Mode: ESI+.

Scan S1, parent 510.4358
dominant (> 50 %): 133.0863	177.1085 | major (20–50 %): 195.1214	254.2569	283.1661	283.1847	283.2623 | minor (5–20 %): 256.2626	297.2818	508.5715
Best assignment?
By mass alone: 133.0863 C6H13O3+. Eluted at 10.4 min.

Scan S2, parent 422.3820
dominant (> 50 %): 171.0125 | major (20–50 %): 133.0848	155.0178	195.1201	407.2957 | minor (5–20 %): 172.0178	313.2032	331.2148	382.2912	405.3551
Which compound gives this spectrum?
Tentative composition C23H52NO5+. This scan alone may not settle the call. Much of the strong signal is not assigned to this ion. Eluted at 10.5 min.

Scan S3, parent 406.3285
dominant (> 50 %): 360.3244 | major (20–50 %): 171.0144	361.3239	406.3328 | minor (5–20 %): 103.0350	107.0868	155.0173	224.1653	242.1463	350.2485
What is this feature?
Ranked ion formulas (unconfirmed): C25H44NO3+, score 0.10. Neutral losses: CH2O2 to 360.3244. Eluted at 10.6 min.

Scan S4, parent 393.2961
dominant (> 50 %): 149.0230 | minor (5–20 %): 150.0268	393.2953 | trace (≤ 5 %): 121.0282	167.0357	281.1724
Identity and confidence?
Likely formula C22H42O4 ([M+Na]+, ion C22H42NaO4+). Eluted at 10.6 min.

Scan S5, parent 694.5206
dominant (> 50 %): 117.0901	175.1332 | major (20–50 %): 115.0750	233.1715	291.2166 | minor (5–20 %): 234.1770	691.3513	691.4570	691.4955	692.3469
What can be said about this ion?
Unknown. Eluted at 10.8 min.

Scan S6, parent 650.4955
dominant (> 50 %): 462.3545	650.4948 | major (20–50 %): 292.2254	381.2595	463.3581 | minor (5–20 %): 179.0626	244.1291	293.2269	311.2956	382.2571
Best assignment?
Likely formula C36H69NO7 ([M+Na]+, ion C36H69NNaO7+). (p = 0.90). Eluted at 10.8 min.

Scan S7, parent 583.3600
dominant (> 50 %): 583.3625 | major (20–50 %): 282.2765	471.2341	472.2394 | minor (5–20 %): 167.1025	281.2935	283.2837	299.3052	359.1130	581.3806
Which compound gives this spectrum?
Tentative composition C33H52NaO7+. Eluted at 10.9 min.

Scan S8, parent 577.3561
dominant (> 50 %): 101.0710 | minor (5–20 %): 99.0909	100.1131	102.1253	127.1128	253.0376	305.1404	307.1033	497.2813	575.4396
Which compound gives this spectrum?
By mass alone: 101.0710 C4H9N2O+, 99.0909 C5H11N2+. Eluted at 11.2 min.

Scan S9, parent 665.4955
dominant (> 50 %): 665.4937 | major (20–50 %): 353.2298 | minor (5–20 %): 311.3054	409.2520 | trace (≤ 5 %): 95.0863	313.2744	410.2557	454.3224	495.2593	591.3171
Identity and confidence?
Tentative composition C37H70NaO8+. (p = 0.77). Eluted at 11.2 min.

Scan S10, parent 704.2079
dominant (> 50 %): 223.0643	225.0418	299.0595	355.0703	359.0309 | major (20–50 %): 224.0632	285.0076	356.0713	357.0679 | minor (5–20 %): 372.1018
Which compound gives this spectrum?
Likely siloxane background ion. (p = 0.95). Eluted at 11.2 min.

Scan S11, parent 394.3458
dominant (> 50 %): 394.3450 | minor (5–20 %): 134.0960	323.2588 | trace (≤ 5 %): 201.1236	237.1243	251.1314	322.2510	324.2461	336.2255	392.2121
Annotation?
Tentatively DODPA, CC(C)(C)CC(C)(C)c1ccc(Nc2ccc(C(C)(C)CC(C)(C)C)cc2)cc1 or a related isomer (C28H43N, [M+H]+). The call may need more than this one scan. (p = 0.54). Eluted at 11.5 min.
Candidates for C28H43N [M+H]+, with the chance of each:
- DODPA, CC(C)(C)CC(C)(C)c1ccc(Nc2ccc(C(C)(C)CC(C)(C)C)cc2)cc1, p=36%
- other, p=64%

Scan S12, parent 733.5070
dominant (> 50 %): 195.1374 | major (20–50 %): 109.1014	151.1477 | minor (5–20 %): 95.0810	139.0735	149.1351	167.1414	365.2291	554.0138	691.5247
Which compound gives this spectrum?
By mass alone: 151.1477 C11H19+, 109.1014 C8H13+. Eluted at 11.8 min.

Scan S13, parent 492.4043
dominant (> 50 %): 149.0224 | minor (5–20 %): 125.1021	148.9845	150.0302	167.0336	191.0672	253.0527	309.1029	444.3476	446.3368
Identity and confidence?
Tentative composition C30H54NO4+. (p = 0.75). Eluted at 11.8 min.
Candidates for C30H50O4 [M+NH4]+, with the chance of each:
- Diundecyl phthalate, CCCCCCCCCCCOC(=O)c1ccccc1C(=O)OCCCCCCCCCCC, p=18%
- bis(9-methyldecyl) benzene-1,2-dicarboxylate, CC(C)CCCCCCCCOC(=O)c1ccccc1C(=O)OCCCCCCCCC(C)C, p=3%
- other, p=79%

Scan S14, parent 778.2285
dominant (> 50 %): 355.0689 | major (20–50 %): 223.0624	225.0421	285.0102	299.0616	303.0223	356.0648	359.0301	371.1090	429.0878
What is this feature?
Likely siloxane background ion. (p = 0.95). Eluted at 11.9 min.

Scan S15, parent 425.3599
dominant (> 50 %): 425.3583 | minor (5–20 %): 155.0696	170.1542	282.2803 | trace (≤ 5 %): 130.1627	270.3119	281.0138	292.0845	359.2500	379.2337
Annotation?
By mass alone: 170.1542 C10H20NO+. Eluted at 11.9 min.

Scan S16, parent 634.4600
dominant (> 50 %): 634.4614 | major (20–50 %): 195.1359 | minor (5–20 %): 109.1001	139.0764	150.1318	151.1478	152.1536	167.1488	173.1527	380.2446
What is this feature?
By mass alone: 151.1478 C11H19+, 109.1001 C8H13+. Eluted at 12.1 min.

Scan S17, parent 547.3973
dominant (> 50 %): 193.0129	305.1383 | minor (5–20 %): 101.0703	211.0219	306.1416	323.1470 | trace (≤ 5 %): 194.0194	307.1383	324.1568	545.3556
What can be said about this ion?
Likely formula C33H54O6 ([M+H]+, ion C33H55O6+). (p = 0.97). Eluted at 13.0 min.
Candidates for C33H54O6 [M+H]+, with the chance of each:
- Tris(2-ethylhexyl)trimellitate, CCCCC(CC)COC(=O)c1ccc(C(=O)OCC(CC)CCCC)c(C(=O)OCC(CC)CCCC)c1, p=27%
- trioctyl benzene-1,2,4-tricarboxylate, CCCCCCCCOC(=O)c1ccc(C(=O)OCCCCCCCC)c(C(=O)OCCCCCCCC)c1, p=19%
- tris(6-methylheptyl) benzene-1,2,4-tricarboxylate, CC(C)CCCCCOC(=O)c1ccc(C(=O)OCCCCCC(C)C)c(C(=O)OCCCCCC(C)C)c1, p=5%
- trioctan-2-yl benzene-1,2,4-tricarboxylate, CCCCCCC(C)OC(=O)c1ccc(C(=O)OC(C)CCCCCC)c(C(=O)OC(C)CCCCCC)c1, p=4%
- other, p=45%

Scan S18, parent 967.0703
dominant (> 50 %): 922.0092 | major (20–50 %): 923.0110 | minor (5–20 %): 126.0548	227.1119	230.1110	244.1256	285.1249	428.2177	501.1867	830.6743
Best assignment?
Neutral losses: C2H7N to 922.0092. By mass alone: 126.0548 C6H8NO2+. Eluted at 13.3 min.

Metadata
Source: Staphylococcus aureus
Mass spectrometer: maXis
Study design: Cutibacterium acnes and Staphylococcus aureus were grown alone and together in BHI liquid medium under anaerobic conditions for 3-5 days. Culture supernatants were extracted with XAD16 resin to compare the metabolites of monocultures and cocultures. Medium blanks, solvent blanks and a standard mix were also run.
Material: culture supernatant XAD16 extract
Medium: BHI liquid medium
Setting: anaerobic culture
Method: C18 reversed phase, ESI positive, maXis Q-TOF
Treatment: monoculture
Strain: JE2
Title: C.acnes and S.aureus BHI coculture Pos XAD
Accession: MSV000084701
